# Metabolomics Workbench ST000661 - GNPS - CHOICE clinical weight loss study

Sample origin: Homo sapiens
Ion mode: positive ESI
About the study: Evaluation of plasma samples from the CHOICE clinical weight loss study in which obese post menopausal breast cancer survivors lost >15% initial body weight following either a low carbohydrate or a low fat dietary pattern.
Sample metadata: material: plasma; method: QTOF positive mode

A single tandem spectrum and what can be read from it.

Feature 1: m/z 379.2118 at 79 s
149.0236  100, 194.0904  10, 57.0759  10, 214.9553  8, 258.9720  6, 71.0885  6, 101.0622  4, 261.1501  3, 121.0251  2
Likely formula C21H30O6 ([M+H]+, ion C21H31O6+). Likely class: Benzene and substituted derivatives. This scan alone may not settle the call.
Assigned peaks: 149.0236 C8H5O3+
